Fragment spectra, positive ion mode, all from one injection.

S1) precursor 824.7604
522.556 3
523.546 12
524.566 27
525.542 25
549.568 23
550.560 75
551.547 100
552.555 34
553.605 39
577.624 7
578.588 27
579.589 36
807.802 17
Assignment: Ion formula probably C51H100NO6+. What was isolated is the M+2 isotope of that ion. Observed at 4214 s.

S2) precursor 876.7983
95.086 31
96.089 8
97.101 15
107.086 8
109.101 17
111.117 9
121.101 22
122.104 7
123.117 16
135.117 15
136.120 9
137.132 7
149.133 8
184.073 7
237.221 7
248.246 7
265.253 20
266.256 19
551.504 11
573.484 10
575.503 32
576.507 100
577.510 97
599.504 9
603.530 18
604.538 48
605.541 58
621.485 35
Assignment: The ion is C55H106NO6+. Observed at 4199 s.

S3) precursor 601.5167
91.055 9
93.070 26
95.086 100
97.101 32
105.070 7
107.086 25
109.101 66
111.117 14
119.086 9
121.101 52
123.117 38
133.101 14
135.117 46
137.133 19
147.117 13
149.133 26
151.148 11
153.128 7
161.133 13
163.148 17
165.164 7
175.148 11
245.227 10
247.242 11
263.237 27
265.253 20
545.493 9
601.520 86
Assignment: Ion C39H69O4+, likely [M+H-H2O]+ of C39H70O5; structure open. (p = 0.85). Observed at 4219 s.
Fragment ions: 91.055 C7H7+; 93.070 C7H9+; 95.086 C7H11+; 97.101 C7H13+; 105.070 C8H9+; 107.086 C8H11+; 109.101 C8H13+; 111.117 C8H15+; 119.086 C9H11+; 121.101 C9H13+; 123.117 C9H15+; 133.101 C10H13+; 135.117 C10H15+; 137.133 C10H17+; 147.117 C11H15+; 149.133 C11H17+; 151.148 C11H19+; 153.128 C10H17O+; 161.133 C12H17+; 163.148 C12H19+; 165.164 C12H21+; 175.148 C13H19+; 245.227 C18H29+; 247.242 C18H31+; 263.237 C18H31O+; 265.253 C18H33O+; 545.493 C36H65O3+ loss of C3H4O; 601.520 C39H69O4+ (precursor)

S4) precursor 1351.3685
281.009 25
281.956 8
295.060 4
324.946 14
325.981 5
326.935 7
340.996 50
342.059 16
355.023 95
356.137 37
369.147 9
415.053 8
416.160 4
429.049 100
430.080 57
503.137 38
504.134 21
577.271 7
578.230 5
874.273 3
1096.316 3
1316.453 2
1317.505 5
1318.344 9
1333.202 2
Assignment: Likely siloxane background ion. A better scan would help confirm this. (p = 0.93). Observed at 4200 s.

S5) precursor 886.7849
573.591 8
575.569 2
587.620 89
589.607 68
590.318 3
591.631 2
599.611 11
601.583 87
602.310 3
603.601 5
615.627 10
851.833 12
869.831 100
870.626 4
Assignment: Ion formula probably C56H104NO6+. A better scan would help confirm this. Observed at 4190 s.

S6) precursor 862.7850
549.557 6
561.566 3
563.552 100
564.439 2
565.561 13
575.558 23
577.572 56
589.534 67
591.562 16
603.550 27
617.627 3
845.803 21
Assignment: Ion formula probably C54H104NO6+. Observed at 4229 s.

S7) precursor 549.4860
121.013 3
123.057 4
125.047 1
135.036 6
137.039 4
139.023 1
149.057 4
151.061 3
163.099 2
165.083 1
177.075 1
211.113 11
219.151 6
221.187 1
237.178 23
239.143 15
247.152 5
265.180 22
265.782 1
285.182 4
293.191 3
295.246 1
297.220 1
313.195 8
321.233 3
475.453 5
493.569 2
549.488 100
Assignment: The ion is C35H65O4+. A better scan would help confirm this. Observed at 4203 s.

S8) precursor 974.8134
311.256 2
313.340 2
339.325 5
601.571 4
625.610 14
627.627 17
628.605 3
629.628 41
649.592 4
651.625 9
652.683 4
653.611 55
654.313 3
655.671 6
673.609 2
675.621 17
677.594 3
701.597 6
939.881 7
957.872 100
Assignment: The ion is C63H108NO6+. A better scan would help confirm this. Observed at 4192 s.

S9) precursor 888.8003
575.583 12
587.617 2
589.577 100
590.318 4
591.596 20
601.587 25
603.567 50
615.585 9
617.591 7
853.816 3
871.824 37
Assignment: The ion is C56H106NO6+. A better scan would help confirm this. Observed at 4233 s.

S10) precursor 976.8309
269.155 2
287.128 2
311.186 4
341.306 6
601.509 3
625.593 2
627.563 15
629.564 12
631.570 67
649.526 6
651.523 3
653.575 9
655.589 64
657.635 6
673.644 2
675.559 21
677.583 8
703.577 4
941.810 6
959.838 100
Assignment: The ion is C63H110NO6+. Class: Glycerolipids. (p = 0.93). Observed at 4240 s.
Fragment ions: 341.306 C21H41O3+; 629.564 C45H73O+; 631.570 C44H73NO+•; 655.589 C40H79O6+; 657.635 C48H81+

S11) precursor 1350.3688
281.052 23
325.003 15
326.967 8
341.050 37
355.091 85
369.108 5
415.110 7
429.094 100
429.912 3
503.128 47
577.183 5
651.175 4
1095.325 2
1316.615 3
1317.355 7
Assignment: Likely siloxane background ion. A better scan would help confirm this. (p = 0.93). Observed at 4202 s.

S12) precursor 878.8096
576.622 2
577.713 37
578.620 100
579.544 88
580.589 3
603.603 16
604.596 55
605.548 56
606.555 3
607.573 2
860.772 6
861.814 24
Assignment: Ion formula probably C55H106NO6+. What was isolated is the M+2 isotope of that ion. Observed at 4245 s.

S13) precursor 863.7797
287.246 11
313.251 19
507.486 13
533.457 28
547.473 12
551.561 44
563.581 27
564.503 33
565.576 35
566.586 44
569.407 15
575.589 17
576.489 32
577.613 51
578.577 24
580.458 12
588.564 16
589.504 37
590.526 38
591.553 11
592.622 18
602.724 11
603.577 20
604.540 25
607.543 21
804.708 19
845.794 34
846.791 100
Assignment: The ion is C53H103N2O6+. Another ion of the same compound would help confirm this. Observed at 4201 s.

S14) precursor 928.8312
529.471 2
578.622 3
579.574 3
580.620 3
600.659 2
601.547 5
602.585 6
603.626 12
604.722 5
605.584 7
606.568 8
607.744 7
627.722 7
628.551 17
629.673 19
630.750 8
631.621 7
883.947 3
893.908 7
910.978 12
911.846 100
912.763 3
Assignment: Ion formula probably C59H110NO6+. Much of the strong signal is not assigned to this ion. Observed at 4216 s.

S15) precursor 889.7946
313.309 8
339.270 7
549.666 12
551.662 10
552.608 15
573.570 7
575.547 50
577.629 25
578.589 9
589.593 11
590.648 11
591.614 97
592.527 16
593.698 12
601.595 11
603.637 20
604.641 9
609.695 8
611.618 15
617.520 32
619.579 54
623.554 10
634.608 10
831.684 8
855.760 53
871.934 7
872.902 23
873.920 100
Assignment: Ion formula probably C55H105N2O6+. Another ion of the same compound would help confirm this. Observed at 4204 s.

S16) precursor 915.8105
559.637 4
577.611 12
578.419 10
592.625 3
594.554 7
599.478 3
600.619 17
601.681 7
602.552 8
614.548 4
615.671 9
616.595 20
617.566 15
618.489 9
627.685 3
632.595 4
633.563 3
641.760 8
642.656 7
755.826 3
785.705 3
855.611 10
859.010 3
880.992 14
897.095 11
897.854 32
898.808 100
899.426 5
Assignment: Ion formula probably C57H107N2O6+. Another ion of the same compound would help confirm this. Observed at 4210 s.

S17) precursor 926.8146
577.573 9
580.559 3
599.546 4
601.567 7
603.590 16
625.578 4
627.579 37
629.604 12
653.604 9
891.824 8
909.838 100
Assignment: The ion is C59H108NO6+. A better scan would help confirm this. Much of the strong signal is not assigned to this ion. Observed at 4233 s.

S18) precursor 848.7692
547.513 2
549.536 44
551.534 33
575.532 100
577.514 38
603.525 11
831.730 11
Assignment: The ion is C53H102NO6+. Observed at 4211 s.

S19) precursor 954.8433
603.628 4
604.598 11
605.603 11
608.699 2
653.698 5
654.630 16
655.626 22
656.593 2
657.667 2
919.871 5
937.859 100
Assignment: Ion formula probably C61H112NO6+. A better scan would help confirm this. Much of the strong signal is not assigned to this ion. Observed at 4239 s.

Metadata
Sample origin: Mus musculus
Acquired on: LTQ Orbitrap Velos Pro
Method: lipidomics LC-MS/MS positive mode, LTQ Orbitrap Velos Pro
Material: lung
Time: 2 days
Title: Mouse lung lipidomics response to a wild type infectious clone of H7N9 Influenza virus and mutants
